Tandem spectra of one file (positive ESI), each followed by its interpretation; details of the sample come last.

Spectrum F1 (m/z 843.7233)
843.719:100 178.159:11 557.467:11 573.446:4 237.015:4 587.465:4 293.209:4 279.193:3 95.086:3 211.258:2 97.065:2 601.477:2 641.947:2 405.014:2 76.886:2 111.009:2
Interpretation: By mass alone: 111.009 C5H3O3+, 95.086 C7H11+. Elutes at 6.6 min.

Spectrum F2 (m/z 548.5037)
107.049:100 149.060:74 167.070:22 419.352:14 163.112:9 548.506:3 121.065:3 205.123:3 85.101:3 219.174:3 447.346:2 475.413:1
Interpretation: Peaks explained: 419.352 C27H47O3+, 167.070 C9H11O3+, 149.060 C9H9O2+, 107.049 C7H7O+. Tentatively Irganox 1076, CCCCCCCCCCCCCCCCCCOC(=O)CCc1cc(C(C)(C)C)c(O)c(C(C)(C)C)c1 or a related isomer (C35H62O3, [M+NH4]+). Likely class: Fatty Acyls. Elutes at 6.7 min.
Ranked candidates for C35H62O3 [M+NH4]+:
  Irganox 1076, CCCCCCCCCCCCCCCCCCOC(=O)CCc1cc(C(C)(C)C)c(O)c(C(C)(C)C)c1: 68%
  not listed: 32%

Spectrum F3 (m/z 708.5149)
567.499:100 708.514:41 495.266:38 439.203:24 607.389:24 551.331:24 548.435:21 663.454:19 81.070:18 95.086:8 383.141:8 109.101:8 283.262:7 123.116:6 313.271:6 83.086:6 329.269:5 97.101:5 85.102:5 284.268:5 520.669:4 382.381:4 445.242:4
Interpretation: Precursor loses C2H7N to 663.454, C2H8NO4P to 567.499. By mass alone: 109.101 C8H13+, 95.086 C7H11+, 81.070 C6H9+. Elutes at 6.7 min.

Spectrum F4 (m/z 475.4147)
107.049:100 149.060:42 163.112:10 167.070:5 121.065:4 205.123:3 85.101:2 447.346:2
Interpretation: Tentatively octadecyl 3-(3-tert-butyl-4-hydroxyphenyl)propanoate, CCCCCCCCCCCCCCCCCCOC(=O)CCc1ccc(O)c(C(C)(C)C)c1 or a related isomer (C31H54O3, [M+H]+). Likely class: Fatty Acyls. Elutes at 6.7 min.
Ranked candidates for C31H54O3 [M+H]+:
  octadecyl 3-(3-tert-butyl-4-hydroxyphenyl)propanoate, CCCCCCCCCCCCCCCCCCOC(=O)CCc1ccc(O)c(C(C)(C)C)c1: 41%
  tetradecyl 3-(3,5-ditert-butyl-4-hydroxyphenyl)propanoate, CCCCCCCCCCCCCCOC(=O)CCc1cc(C(C)(C)C)c(O)c(C(C)(C)C)c1: 4%
  not listed: 55%

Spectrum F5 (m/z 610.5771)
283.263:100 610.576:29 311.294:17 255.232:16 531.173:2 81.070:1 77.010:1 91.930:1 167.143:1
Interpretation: Main product ions: 311.294 C20H39O2+, 283.263 C18H35O2+. Tentative composition C38H76NO4+. Elutes at 6.7 min.
Ranked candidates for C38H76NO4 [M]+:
  bis(2-hexadecanoyloxyethyl)-dimethylazanium, CCCCCCCCCCCCCCCC(=O)OCC[N+](C)(C)CCOC(=O)CCCCCCCCCCCCCCC: 36%
  not listed: 64%

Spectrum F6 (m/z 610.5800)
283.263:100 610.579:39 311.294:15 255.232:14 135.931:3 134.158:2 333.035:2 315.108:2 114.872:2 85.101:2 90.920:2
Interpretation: Assigned ions: 311.294 C20H39O2+, 283.263 C18H35O2+, 255.232 C16H31O2+. Tentative composition C38H76NO4+. Elutes at 6.7 min.
Ranked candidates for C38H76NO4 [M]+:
  bis(2-hexadecanoyloxyethyl)-dimethylazanium, CCCCCCCCCCCCCCCC(=O)OCC[N+](C)(C)CCOC(=O)CCCCCCCCCCCCCCC: 36%
  not listed: 64%

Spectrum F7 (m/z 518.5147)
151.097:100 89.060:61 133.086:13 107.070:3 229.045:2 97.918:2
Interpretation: Ion C31H68NO4+, likely [M+NH4]+ of C31H64O4; structure open. Likely class: Organooxygen compounds. Elutes at 6.8 min.
Ranked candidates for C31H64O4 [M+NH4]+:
  2-[2-(2-pentacosoxyethoxy)ethoxy]ethanol, CCCCCCCCCCCCCCCCCCCCCCCCCOCCOCCOCCO: 39%
  1-[2-[2-(2-dodecoxyethoxy)ethoxy]ethoxy]tridecane, CCCCCCCCCCCCCOCCOCCOCCOCCCCCCCCCCCC: 19%
  not listed: 42%

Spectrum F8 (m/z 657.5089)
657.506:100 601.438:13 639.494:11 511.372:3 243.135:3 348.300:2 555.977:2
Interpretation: Precursor loses H2O to 639.494. Tentative composition C39H70NaO6+. Another ion of the same compound would help confirm this. Elutes at 6.8 min.

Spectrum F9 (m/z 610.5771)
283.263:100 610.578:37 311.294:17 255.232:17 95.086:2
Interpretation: Tentative composition C38H76NO4+. Elutes at 6.8 min.
Ranked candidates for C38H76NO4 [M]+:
  bis(2-hexadecanoyloxyethyl)-dimethylazanium, CCCCCCCCCCCCCCCC(=O)OCC[N+](C)(C)CCOC(=O)CCCCCCCCCCCCCCC: 36%
  not listed: 64%

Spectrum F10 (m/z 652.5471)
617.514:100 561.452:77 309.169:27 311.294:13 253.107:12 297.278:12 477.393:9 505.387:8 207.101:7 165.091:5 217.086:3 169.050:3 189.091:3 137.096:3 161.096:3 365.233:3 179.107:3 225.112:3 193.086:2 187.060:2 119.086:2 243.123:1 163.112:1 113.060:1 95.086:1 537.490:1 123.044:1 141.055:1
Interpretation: Tentative composition C39H74NO6+. A better scan would help confirm this. Elutes at 6.8 min.

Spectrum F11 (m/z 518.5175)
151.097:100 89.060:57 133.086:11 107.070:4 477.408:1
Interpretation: Ion C31H68NO4+, likely [M+NH4]+ of C31H64O4; structure open. Likely class: Organooxygen compounds. Elutes at 6.8 min.
Ranked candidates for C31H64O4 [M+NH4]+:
  2-[2-(2-pentacosoxyethoxy)ethoxy]ethanol, CCCCCCCCCCCCCCCCCCCCCCCCCOCCOCCOCCO: 39%
  1-[2-[2-(2-dodecoxyethoxy)ethoxy]ethoxy]tridecane, CCCCCCCCCCCCCOCCOCCOCCOCCCCCCCCCCCC: 19%
  not listed: 42%

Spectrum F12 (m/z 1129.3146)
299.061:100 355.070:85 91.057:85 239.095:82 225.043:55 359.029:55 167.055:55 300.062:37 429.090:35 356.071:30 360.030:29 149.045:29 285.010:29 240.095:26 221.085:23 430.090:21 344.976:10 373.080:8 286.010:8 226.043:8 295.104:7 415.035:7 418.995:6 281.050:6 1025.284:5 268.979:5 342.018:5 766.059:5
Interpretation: Reads as siloxane background ion. Elutes at 6.8 min.

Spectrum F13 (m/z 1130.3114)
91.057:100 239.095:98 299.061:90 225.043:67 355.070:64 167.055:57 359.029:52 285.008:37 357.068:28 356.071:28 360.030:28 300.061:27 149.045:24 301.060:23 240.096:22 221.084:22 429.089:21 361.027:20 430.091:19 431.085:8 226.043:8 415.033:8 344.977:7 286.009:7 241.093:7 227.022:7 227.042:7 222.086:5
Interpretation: Reads as siloxane background ion. Elutes at 6.9 min.

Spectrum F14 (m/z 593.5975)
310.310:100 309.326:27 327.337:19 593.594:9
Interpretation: [M+H]+ of C38H76N2O2; probably CCCCCCCCCCCCCCCCCC(=O)NCCNC(=O)CCCCCCCCCCCCCCCCC or a near isomer. Likely class: Fatty Acyls. Elutes at 6.9 min.
Ranked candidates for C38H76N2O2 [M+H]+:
  CCCCCCCCCCCCCCCCCC(=O)NCCNC(=O)CCCCCCCCCCCCCCCCC: 75%
  not listed: 25%

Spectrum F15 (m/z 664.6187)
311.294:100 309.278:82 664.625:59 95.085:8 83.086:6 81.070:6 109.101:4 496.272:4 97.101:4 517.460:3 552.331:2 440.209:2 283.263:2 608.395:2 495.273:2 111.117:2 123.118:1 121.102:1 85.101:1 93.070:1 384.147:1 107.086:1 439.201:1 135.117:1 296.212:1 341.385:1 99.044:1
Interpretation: By mass alone: 95.085 C7H11+, 83.086 C6H11+, 81.070 C6H9+. Elutes at 6.9 min.

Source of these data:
Acquired on: Q-Exactive
Study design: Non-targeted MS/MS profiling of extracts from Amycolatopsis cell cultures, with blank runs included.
Run type: blank
Method: Q-Exactive LC-MS/MS
Title: Amycolatopsis Extracts
Keywords: Amycolatopsis, LC-MS/MS, extracts
